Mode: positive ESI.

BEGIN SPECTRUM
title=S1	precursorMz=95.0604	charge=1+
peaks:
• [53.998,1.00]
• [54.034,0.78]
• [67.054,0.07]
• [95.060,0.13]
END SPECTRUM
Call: Low-mass fragments fit 67.054 C5H7+, 54.034 C3H4N+. RT = 4.4 min

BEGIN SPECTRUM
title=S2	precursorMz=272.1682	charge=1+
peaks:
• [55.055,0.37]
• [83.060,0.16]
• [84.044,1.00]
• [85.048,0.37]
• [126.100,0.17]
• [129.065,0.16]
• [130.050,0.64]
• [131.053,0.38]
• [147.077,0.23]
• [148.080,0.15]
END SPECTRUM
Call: Tentatively the lipid FA 8:1 amide of glutamine (C13H22N2O4, [M+H]+). What was isolated is the M+1 isotope of that ion. RT = 4.3 min

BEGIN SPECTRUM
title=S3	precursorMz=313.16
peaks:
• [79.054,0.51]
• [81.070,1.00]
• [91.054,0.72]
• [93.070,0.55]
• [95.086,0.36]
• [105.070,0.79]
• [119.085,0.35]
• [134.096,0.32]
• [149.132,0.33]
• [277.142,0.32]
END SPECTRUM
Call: Low-mass fragments fit 119.085 C9H11+, 105.070 C8H9+, 95.086 C7H11+, 93.070 C7H9+, 91.054 C7H7+, 81.070 C6H9+, 79.054 C6H7+. RT = 4.5 min

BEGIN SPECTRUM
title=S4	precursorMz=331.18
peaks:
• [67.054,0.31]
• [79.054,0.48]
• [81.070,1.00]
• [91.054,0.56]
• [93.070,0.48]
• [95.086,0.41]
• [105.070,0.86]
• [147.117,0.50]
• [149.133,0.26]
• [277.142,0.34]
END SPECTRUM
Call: Low-mass fragments fit 147.117 C11H15+, 105.070 C8H9+, 95.086 C7H11+, 93.070 C7H9+, 91.054 C7H7+, 81.070 C6H9+, 79.054 C6H7+, 67.054 C5H7+. RT = 4.5 min

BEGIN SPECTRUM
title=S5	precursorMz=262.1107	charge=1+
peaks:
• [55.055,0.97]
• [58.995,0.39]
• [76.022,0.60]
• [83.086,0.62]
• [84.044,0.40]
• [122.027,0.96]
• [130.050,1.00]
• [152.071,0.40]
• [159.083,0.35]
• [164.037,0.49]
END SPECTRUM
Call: Low-mass fragments fit 130.050 C5H8NO3+, 84.044 C4H6NO+, 83.086 C6H11+. RT = 4.4 min

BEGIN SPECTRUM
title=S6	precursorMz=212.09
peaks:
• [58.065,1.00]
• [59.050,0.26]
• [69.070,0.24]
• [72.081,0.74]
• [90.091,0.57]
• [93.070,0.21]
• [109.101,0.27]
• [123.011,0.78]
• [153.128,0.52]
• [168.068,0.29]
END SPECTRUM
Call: Low-mass fragments fit 109.101 C8H13+, 90.091 C4H12NO+, 72.081 C4H10N+, 69.070 C5H9+, 59.050 C3H7O+, 58.065 C3H8N+. RT = 4.5 min

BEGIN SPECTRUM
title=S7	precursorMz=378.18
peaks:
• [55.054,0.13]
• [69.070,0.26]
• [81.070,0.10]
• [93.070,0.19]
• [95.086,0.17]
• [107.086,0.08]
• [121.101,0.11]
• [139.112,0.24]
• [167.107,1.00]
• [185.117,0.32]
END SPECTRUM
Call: Low-mass fragments fit 167.107 C10H15O2+, 121.101 C9H13+, 107.086 C8H11+, 95.086 C7H11+, 93.070 C7H9+, 81.070 C6H9+, 69.070 C5H9+, 55.054 C4H7+. RT = 4.4 min

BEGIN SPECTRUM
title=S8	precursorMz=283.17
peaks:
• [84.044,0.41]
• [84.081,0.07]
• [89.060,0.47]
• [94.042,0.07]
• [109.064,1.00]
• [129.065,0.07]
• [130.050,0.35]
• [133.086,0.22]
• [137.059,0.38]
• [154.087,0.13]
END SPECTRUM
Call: Low-mass fragments fit 133.086 C6H13O3+, 109.064 C7H9O+, 89.060 C4H9O2+, 84.081 C5H10N+. RT = 4.5 min

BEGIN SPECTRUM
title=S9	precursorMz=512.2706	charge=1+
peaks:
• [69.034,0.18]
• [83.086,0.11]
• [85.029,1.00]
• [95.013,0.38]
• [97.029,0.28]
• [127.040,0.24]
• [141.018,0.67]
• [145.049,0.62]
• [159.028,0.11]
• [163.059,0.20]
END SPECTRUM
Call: Low-mass fragments fit 145.049 C6H9O4+, 97.029 C5H5O2+, 95.013 C5H3O2+, 85.029 C4H5O2+, 83.086 C6H11+, 69.034 C4H5O+. RT = 4.4 min

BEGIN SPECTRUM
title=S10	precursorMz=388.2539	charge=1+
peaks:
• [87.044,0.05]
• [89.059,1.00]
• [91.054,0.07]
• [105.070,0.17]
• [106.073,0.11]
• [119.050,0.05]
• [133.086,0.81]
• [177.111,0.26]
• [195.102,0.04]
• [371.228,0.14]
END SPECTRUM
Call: Low-mass fragments fit 133.086 C6H13O3+, 105.070 C8H9+, 91.054 C7H7+, 89.059 C4H9O2+, 87.044 C4H7O2+. RT = 4.3 min

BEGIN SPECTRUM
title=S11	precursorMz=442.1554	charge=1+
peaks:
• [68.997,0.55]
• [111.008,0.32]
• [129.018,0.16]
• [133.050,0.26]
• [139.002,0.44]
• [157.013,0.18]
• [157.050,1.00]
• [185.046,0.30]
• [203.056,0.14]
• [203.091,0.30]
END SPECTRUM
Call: Low-mass fragments fit 157.050 C7H9O4+, 133.050 C5H9O4+, 129.018 C5H5O4+, 111.008 C5H3O3+. RT = 4.6 min

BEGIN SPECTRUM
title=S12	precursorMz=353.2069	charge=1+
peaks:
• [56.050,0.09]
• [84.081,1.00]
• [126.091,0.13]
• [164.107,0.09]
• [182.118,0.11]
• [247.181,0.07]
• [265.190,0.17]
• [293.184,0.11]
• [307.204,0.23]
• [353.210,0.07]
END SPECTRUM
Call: Low-mass fragments fit 126.091 C7H12NO+, 84.081 C5H10N+, 56.050 C3H6N+. RT = 4.3 min

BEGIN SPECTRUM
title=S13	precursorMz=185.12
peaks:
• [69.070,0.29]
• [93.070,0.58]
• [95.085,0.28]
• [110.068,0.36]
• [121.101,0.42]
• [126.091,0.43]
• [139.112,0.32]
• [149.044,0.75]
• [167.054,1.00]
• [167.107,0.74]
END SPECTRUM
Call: No confident match or formula. RT = 4.5 min

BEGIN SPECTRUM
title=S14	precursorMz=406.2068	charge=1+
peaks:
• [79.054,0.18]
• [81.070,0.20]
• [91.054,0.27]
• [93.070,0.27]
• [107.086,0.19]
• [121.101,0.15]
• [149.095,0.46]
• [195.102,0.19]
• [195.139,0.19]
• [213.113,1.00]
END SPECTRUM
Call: Low-mass fragments fit 121.101 C9H13+, 107.086 C8H11+, 93.070 C7H9+, 91.054 C7H7+, 81.070 C6H9+, 79.054 C6H7+. RT = 4.5 min

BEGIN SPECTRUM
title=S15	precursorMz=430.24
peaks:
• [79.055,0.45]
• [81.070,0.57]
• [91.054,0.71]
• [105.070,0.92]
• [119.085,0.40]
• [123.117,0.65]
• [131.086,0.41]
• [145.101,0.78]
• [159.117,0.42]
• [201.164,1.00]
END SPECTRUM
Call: Low-mass fragments fit 159.117 C12H15+, 131.086 C10H11+, 123.117 C9H15+, 119.085 C9H11+, 105.070 C8H9+, 91.054 C7H7+, 81.070 C6H9+, 79.055 C6H7+. RT = 4.4 min

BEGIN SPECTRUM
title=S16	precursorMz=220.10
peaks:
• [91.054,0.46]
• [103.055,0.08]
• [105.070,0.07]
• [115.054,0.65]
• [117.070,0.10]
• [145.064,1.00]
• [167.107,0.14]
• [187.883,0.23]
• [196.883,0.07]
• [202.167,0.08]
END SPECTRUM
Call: Unassigned. RT = 4.3 min

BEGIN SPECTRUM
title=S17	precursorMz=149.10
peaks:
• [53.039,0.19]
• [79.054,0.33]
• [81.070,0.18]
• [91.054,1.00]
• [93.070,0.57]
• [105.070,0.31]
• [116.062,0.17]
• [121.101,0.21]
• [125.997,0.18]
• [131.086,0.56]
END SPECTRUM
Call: Not annotated. RT = 4.5 min

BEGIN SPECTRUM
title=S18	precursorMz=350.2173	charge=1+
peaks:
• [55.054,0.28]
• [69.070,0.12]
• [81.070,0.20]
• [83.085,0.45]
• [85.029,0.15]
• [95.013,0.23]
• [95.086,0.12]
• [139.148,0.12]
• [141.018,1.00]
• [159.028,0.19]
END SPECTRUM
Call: Low-mass fragments fit 141.018 C6H5O4+, 139.148 C10H19+, 95.086 C7H11+, 95.013 C5H3O2+, 85.029 C4H5O2+, 83.085 C6H11+, 81.070 C6H9+, 69.070 C5H9+, 55.054 C4H7+. RT = 4.4 min

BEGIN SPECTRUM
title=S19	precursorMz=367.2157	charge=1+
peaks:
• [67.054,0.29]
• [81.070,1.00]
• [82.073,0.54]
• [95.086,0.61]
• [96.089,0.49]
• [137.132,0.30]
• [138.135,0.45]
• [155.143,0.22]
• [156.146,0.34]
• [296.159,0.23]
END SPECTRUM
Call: Low-mass fragments fit 155.143 C10H19O+, 137.132 C10H17+, 95.086 C7H11+, 81.070 C6H9+, 67.054 C5H7+. RT = 4.6 min

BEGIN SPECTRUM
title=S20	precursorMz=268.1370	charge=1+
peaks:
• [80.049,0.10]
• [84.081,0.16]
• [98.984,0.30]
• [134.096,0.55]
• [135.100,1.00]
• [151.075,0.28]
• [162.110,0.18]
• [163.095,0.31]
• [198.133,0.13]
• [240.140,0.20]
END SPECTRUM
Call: Low-mass fragments fit 134.096 C9H12N+, 84.081 C5H10N+, 80.049 C5H6N+. RT = 4.4 min

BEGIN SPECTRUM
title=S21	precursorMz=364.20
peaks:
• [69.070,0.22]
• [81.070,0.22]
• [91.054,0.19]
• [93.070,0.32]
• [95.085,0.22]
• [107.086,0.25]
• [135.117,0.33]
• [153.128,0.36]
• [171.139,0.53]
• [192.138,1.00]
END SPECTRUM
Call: Low-mass fragments fit 153.128 C10H17O+, 135.117 C10H15+, 107.086 C8H11+, 95.085 C7H11+, 93.070 C7H9+, 91.054 C7H7+, 81.070 C6H9+, 69.070 C5H9+. RT = 4.3 min

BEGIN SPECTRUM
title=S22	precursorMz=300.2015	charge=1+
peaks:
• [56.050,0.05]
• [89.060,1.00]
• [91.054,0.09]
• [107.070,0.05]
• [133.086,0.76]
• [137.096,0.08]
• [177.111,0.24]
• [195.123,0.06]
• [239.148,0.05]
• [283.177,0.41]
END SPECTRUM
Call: Low-mass fragments fit 107.070 C4H11O3+, 91.054 C7H7+, 89.060 C4H9O2+, 56.050 C3H6N+. RT = 4.5 min

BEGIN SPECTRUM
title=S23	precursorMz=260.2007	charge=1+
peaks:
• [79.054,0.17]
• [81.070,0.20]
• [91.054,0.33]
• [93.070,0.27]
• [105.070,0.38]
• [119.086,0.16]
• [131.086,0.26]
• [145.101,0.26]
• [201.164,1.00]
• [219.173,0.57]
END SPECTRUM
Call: Low-mass fragments fit 145.101 C11H13+, 119.086 C9H11+, 105.070 C8H9+, 93.070 C7H9+, 91.054 C7H7+, 81.070 C6H9+, 79.054 C6H7+. RT = 4.3 min

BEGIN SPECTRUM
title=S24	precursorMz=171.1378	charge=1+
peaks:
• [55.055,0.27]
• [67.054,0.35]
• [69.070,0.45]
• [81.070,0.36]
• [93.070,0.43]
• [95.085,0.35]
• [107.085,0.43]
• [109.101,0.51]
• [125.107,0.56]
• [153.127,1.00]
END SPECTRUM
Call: Low-mass fragments fit 153.127 C10H17O+, 125.107 C7H13N2+, 109.101 C8H13+, 95.085 C7H11+, 81.070 C6H9+, 69.070 C5H9+, 67.054 C5H7+, 55.055 C4H7+. RT = 4.5 min

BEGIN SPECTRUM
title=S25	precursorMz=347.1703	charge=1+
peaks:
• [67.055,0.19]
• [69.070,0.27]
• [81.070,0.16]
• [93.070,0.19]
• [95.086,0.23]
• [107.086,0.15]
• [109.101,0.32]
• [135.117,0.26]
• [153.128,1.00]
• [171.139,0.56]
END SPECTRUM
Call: Low-mass fragments fit 153.128 C10H17O+, 135.117 C10H15+, 109.101 C8H13+, 107.086 C8H11+, 95.086 C7H11+, 93.070 C7H9+, 81.070 C6H9+, 69.070 C5H9+, 67.055 C5H7+. RT = 4.5 min

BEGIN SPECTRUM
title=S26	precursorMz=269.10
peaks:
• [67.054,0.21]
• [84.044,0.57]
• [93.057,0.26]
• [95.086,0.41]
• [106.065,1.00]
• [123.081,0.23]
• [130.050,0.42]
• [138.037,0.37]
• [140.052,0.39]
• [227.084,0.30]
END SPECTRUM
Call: Low-mass fragments fit 130.050 C5H8NO3+, 123.081 C8H11O+, 106.065 C7H8N+, 95.086 C7H11+, 84.044 C4H6NO+, 67.054 C5H7+. RT = 4.6 min

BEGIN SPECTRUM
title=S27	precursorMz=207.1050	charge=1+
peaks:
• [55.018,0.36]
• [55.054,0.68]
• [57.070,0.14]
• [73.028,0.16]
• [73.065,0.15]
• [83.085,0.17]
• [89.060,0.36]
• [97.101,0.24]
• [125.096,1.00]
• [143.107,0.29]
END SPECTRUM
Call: Low-mass fragments fit 143.107 C8H15O2+, 97.101 C7H13+, 89.060 C4H9O2+, 83.085 C6H11+, 73.065 C4H9O+, 73.028 C3H5O2+, 57.070 C4H9+, 55.054 C4H7+. RT = 4.3 min

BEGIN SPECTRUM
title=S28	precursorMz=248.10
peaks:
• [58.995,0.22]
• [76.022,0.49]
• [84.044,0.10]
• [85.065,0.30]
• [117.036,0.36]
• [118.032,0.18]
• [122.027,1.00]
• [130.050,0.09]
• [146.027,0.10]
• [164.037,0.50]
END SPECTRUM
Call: Low-mass fragments fit 130.050 C5H8NO3+, 85.065 C5H9O+, 84.044 C4H6NO+. RT = 4.5 min

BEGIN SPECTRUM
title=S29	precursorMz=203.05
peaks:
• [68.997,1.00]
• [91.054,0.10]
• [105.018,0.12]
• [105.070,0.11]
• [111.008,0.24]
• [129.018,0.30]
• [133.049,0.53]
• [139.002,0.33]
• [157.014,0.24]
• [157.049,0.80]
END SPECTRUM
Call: Low-mass fragments fit 111.008 C5H3O3+. RT = 4.2 min

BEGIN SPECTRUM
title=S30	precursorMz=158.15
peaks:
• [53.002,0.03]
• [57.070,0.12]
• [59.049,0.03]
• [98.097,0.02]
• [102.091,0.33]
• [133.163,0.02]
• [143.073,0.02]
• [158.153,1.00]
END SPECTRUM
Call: Not annotated. RT = 4.3 min

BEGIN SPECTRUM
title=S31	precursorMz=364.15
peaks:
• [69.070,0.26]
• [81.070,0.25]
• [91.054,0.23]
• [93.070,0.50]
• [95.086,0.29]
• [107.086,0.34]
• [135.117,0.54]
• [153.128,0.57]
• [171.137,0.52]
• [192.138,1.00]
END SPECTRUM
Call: Low-mass fragments fit 153.128 C10H17O+, 135.117 C10H15+, 107.086 C8H11+, 95.086 C7H11+, 93.070 C7H9+, 91.054 C7H7+, 81.070 C6H9+, 69.070 C5H9+. RT = 4.4 min

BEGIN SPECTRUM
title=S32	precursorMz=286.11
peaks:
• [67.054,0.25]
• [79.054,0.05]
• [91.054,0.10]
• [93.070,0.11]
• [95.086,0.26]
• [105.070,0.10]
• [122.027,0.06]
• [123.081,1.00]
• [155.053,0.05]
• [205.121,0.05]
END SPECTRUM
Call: Low-mass fragments fit 123.081 C8H11O+, 105.070 C8H9+, 95.086 C7H11+, 93.070 C7H9+, 91.054 C7H7+, 79.054 C6H7+, 67.054 C5H7+. RT = 4.3 min

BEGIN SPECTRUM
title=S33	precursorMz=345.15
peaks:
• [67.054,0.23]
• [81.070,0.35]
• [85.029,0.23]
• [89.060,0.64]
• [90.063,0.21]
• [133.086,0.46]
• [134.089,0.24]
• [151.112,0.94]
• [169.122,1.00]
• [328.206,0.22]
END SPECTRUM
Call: Low-mass fragments fit 169.122 C10H17O2+, 151.112 C10H15O+, 133.086 C6H13O3+, 89.060 C4H9O2+, 85.029 C4H5O2+, 81.070 C6H9+, 67.054 C5H7+. RT = 4.5 min

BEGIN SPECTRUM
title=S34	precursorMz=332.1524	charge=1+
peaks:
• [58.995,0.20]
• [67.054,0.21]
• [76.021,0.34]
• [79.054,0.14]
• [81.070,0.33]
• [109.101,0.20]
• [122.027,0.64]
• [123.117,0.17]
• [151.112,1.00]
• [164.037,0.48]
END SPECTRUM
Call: Low-mass fragments fit 151.112 C10H15O+, 123.117 C9H15+, 109.101 C8H13+, 81.070 C6H9+, 79.054 C6H7+, 67.054 C5H7+. RT = 4.5 min

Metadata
Organism or sample type: Homo sapiens
Instrument: Q Exactive
Material: urine
Method: pHILIC, Q Exactive, positive mode MS/MS
Clinical group: resistant hypertension patients
Smoking: Smoker
Extract: chloroform/methanol/water (1:3:1)
Dataset: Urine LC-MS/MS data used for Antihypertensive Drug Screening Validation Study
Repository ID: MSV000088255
